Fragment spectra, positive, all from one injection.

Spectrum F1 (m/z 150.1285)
106.0643:128 (C7H8N+ loss of C3H8)
107.0699:93
108.9064:132
118.9190:112
120.0820:148 (C8H10N+ loss of C2H6)
121.0882:102
133.9779:123
134.0966:349 (C9H12N+ loss of CH4)
134.9379:80
135.1030:1000
136.1044:214
136.9753:52
150.1248:349
What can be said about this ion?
Best ion formula, uncertain: C10H16N+. A better scan would help confirm this. Retention time: 1.2 min.

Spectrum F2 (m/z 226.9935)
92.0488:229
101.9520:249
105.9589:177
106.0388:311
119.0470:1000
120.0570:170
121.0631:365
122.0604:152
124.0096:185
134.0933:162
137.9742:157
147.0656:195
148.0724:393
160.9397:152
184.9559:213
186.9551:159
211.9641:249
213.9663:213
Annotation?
Best ion formula, uncertain: C7H8BrN4+. A better scan would help confirm this. Some main peaks are unassigned, so the spectrum may be mixed. Retention time: 1.6 min.

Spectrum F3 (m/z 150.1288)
106.0656:138 (C7H8N+ loss of C3H8)
107.0867:129 (C8H11+ loss of C2H5N)
116.9353:138
118.0592:133
120.0810:76 (C8H10N+ loss of C2H6)
122.0232:126
123.0101:115
132.0800:113
133.0974:129
133.9069:78
134.0950:287 (C9H12N+ loss of CH4)
134.9383:103
135.1028:1000
135.9295:69
136.1072:108
136.1640:60
150.1252:110
What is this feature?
Best ion formula, uncertain: C10H16N+. Retention time: 1.9 min.

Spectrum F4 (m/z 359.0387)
148.0753:259 (C9H10NO+)
178.9147:59
189.0668:64 (C10H9N2O2+ loss of C2H7BrN2O2)
197.9559:50 (C7H5BrNO+ loss of C5H11N3O3)
215.9401:55 (C5H3BrN3O2+ loss of C7H13NO2)
225.9831:67
226.9905:1000
227.9942:57
228.9898:645
229.9903:58
230.9315:69
245.9419:68
270.9187:60
281.9169:59
289.0186:59 (C10H14BrN2O3+ loss of C2H2N2O)
292.9941:52
300.9010:60
323.2383:61
What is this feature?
Best ion formula, uncertain: C12H16BrN4O4+. A better scan would help confirm this. Retention time: 2.6 min.
Possible structures for C12H15BrN4O4 [M+H]+ (probability): CNc1ncnc2c1c(Br)cn2C1OC(CO)C(O)C1O 21%; other 79%

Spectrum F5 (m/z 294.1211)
117.9987:100
119.0370:171
119.9568:97
120.0396:152
123.0763:150 (C3H11N2O3+ loss of C9H5N3O)
126.9637:95
128.9832:90
133.9760:107
136.0617:1000
137.0712:119 (C7H9N2O+ loss of C5H7N3O3)
144.0883:107
145.0140:93
153.0876:88
166.9227:173
179.9092:152
201.9296:154
216.8507:121
217.8660:124
Best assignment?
Ion C12H16N5O4+, likely [M+H]+ of C12H15N5O4; structure open. A better scan would help confirm this. Retention time: 2.8 min.
Possible structures for C12H15N5O4 [M+H]+ (probability): COC(=O)C1CC(n2cnc3c(N)ncnc32)OC1CO 19%; CC(=O)OC1CC(n2cnc3c(N)ncnc32)OC1CO 3%; other 78%

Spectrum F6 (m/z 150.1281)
91.0548:87 (C7H7+ loss of C3H9N)
95.0838:90 (C7H11+ loss of C3H5N)
104.0035:70
106.0675:75
107.0845:59 (C8H11+ loss of C2H5N)
108.0774:61
115.9366:83
116.9266:80
118.0656:65
120.0802:195 (C8H10N+ loss of C2H6)
122.0187:73
122.0604:79
134.0955:435 (C9H12N+ loss of CH4)
135.1034:1000
136.1071:218
137.1083:68
146.0946:70
150.1275:236 (C10H16N+ (precursor))
What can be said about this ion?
Ion formula C10H16N+; adduct and structure open. A better scan would help confirm this. Retention time: 2.8 min.

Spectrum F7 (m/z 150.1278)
93.0712:45 (C7H9+ loss of C3H7N)
105.0737:57
106.0634:58 (C7H8N+ loss of C3H8)
107.0659:54
109.0810:43
115.0511:46
118.0640:41
120.0808:141 (C8H10N+ loss of C2H6)
121.0752:59
122.0923:67
124.0318:42
134.0963:527 (C9H12N+ loss of CH4)
134.1693:56
135.1038:1000
136.1076:111
150.1244:208
What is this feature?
Ion formula C10H16N+; adduct and structure open. A better scan would help confirm this. Retention time: 3.4 min.

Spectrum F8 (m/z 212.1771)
91.0607:152
107.0865:160 (C8H11+ loss of C3H11N3O)
109.1000:352 (C8H13+ loss of C3H9N3O)
110.0973:126 (C7H12N+ loss of C4H10N2O)
111.0543:89 (C5H7N2O+ loss of C6H15N)
121.0644:89
124.1138:161
126.1041:89
126.1260:145 (C8H16N+ loss of C3H6N2O)
148.0394:114
152.1416:1000 (C10H18N+ loss of CH4N2O)
153.1447:138
154.0618:89
165.1328:89
168.1437:91
170.1508:339
171.1584:119
212.1745:265 (C11H22N3O+ (precursor))
Annotation?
Best ion formula, uncertain: C11H22N3O+. A better scan would help confirm this. Retention time: 3.7 min.
Possible structures for C11H21N3O [M+H]+ (probability): 6-epi-monanchorin, CCCCCC1OC2CCC1NC(=N)N2 22%; 5-pentyl-9-oxa-2,4-diazabicyclo[4.2.1]non-2-en-3-amine, CCCCCC1N=C(N)NC2CCC1O2 7%; other 71%

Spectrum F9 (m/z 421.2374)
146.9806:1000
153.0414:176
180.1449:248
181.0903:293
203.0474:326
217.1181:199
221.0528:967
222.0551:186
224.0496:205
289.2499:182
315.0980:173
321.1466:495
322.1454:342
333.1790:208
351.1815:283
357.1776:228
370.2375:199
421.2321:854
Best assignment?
[M+Na]+ of C18H39O7P; best candidate, uncertain: Tri(butoxyethyl)phosphate, CCCCOCCOP(=O)(OCCOCCCC)OCCOCCCC. Retention time: 6.6 min.

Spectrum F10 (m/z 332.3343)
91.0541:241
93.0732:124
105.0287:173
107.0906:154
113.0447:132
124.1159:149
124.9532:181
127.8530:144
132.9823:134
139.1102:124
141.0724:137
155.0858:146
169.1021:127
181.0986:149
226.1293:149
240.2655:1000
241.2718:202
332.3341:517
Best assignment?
Tentatively Benzyl-dimethyl-tetradecylammonium, CCCCCCCCCCCCCC[N+](C)(C)Cc1ccccc1 or a related isomer (C23H42N, [M]+). Some main peaks are unassigned, so the spectrum may be mixed. Retention time: 6.6 min.

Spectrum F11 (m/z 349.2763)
105.0658:75
107.0849:64 (C8H11+)
108.0838:75
109.0647:114 (C7H9O+)
119.0800:65
123.0799:73 (C8H11O+)
123.1189:74
139.0731:64 (C8H11O2+)
143.0797:58
177.1623:69 (C13H21+ loss of C9H16O3)
179.1416:1000 (C12H19O+ loss of C10H18O2)
180.1468:67
193.1596:70 (C13H21O+ loss of C9H16O2)
218.1629:64
240.0817:73
265.1487:59
293.2092:106 (C18H29O3+ loss of C4H8)
294.2132:83
What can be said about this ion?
Best ion formula, uncertain: C22H37O3+. Retention time: 7.0 min.
Possible structures for C22H36O3 [M+H]+ (probability): 12,15-Epoxy-13,14-dimethyleicosa-10,12,14-trienoic acid, CCCCCc1oc(C=CCCCCCCCCC(=O)O)c(C)c1C 9%; CCCC=Cc1oc(CCCCCCCCCCC(=O)O)c(C)c1C 6%; other 85%

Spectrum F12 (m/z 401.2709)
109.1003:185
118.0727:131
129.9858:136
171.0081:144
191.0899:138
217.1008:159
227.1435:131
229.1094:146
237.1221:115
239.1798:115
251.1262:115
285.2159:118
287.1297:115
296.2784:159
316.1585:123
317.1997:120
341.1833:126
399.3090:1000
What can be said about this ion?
Best ion formula, uncertain: C23H38NaO4+. Another ion of the same compound would help confirm this. Some main peaks are unassigned, so the spectrum may be mixed. Retention time: 7.4 min.

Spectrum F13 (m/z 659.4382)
109.1018:1000 (C8H13+)
119.0861:396 (C9H11+)
121.1011:471 (C9H13+)
133.0995:415 (C10H13+)
145.1026:426 (C11H13+)
147.0813:346 (C10H11O+)
159.1146:502 (C12H15+)
197.1272:293
220.1224:266
234.1552:266
318.1995:354
325.2130:513 (C22H29O2+)
329.1846:285
337.2090:266
343.2334:327
349.2218:357
366.2383:293
659.4297:274 (C42H59O6+ (precursor))
What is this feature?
[M+H]+ of C42H58O6; best candidate, uncertain: Fucoxanthin, CC(=O)OC1CC(C)(C)C(=C=CC(C)=CC=CC(C)=CC=CC=C(C)C=CC=C(C)C(=O)CC23OC2(C)CC(O)CC3(C)C)C(C)(O)C1. A better scan would help confirm this. Retention time: 7.9 min.
Possible structures for C42H58O6 [M+H]+ (probability): Fucoxanthin, CC(=O)OC1CC(C)(C)C(=C=CC(C)=CC=CC(C)=CC=CC=C(C)C=CC=C(C)C(=O)CC23OC2(C)CC(O)CC3(C)C)C(C)(O)C1 50%; CC(=O)OC1CC(O)C(=C=C(C)C(C)=CC=CC(C)=CC=CC=C(C)C=CC=C(C)C(=O)CC23OC2(C)CC(O)CC3(C)C)C(C)(C)C1 3%; other 47%

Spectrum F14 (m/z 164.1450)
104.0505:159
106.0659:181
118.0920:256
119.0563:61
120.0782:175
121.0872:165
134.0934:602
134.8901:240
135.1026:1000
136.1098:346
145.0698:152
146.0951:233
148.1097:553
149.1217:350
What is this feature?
Ion C11H18N+, likely [M+H]+ of C11H17N; structure open. Some main peaks are unassigned, so the spectrum may be mixed. Retention time: 8.6 min.

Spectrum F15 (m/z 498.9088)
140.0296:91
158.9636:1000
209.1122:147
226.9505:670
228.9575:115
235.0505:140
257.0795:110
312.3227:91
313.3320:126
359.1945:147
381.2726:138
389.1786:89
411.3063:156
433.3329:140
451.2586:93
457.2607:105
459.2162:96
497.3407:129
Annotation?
Likely inorganic or metal-containing ion. A better scan would help confirm this. Retention time: 8.9 min.

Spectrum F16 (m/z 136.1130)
93.0580:69
93.0791:124
106.0628:81
107.0703:144
108.0817:85 (C7H10N+ loss of C2H4)
109.1021:61 (C8H13+ loss of HCN)
118.0637:49
119.0674:83
120.0795:509 (C8H10N+ loss of CH4)
121.0338:108
121.0875:1000
121.1083:49
122.0903:195
123.0186:67
123.0918:72
125.0804:73
134.0976:83
136.1123:185 (C9H14N+ (precursor))
Annotation?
Ion formula C9H14N+; adduct and structure open. A better scan would help confirm this. Retention time: 9.1 min.

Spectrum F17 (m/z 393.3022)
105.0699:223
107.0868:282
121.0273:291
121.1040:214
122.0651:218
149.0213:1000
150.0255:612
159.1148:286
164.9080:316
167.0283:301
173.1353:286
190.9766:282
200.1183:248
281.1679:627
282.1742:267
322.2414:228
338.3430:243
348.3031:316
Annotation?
Ion formula C22H42NaO4+; adduct and structure open. A better scan would help confirm this. Retention time: 9.2 min.

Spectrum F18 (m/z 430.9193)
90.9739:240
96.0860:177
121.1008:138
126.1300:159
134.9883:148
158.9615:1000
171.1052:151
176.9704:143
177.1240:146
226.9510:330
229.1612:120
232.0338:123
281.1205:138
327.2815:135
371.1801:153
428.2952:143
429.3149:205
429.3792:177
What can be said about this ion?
Likely inorganic or metal-containing ion. A better scan would help confirm this. Retention time: 9.4 min.

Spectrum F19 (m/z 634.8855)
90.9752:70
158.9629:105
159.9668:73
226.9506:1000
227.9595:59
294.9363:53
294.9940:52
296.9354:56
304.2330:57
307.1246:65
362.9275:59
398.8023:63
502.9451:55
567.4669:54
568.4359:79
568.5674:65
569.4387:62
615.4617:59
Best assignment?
Likely inorganic or metal-containing ion. A better scan would help confirm this. Retention time: 9.4 min.

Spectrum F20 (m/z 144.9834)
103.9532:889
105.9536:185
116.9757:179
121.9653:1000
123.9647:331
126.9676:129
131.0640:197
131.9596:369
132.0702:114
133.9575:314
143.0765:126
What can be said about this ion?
Likely inorganic or metal-containing ion. Retention time: 9.8 min.

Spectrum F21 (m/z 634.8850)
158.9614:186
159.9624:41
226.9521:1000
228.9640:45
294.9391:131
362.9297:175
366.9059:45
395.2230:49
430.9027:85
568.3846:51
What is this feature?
Likely inorganic or metal-containing ion. Retention time: 9.8 min.

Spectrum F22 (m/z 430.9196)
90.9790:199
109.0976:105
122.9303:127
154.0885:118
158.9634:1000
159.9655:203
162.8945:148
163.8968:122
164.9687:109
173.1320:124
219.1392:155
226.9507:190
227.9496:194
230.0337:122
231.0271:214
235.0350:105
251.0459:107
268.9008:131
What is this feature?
Likely inorganic or metal-containing ion. A better scan would help confirm this. Retention time: 9.9 min.

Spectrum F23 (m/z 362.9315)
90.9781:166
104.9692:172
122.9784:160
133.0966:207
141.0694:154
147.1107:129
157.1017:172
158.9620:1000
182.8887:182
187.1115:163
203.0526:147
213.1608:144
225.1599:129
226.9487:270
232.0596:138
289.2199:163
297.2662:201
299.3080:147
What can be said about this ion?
Likely inorganic or metal-containing ion. A better scan would help confirm this. Retention time: 9.9 min.

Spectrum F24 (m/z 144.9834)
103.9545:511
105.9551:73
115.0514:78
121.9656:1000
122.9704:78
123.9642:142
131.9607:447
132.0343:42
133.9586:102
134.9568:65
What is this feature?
Best ion formula, uncertain: C5H2N2NaS+. This spectrum alone may not be enough to confirm it. Some main peaks are unassigned, so the spectrum may be mixed. Retention time: 10.4 min.

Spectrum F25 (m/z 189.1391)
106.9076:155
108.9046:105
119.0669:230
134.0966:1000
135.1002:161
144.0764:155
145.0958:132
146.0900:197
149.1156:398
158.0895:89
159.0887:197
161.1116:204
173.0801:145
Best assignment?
Best ion formula, uncertain: C12H17N2+. A better scan would help confirm this. Some main peaks are unassigned, so the spectrum may be mixed. Retention time: 10.8 min.

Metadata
Source given for the study: Scleractinia
Mass spectrometer: maXis
Preparation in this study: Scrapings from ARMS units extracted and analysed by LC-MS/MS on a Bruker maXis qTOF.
This injection: method: maXis qTOF LC-MS; material: ARMS unit scrapings; setting: coral reef with pH gradient, Papua New Guinea
Study: Papua New Guinea pH gradient ARMS
Repository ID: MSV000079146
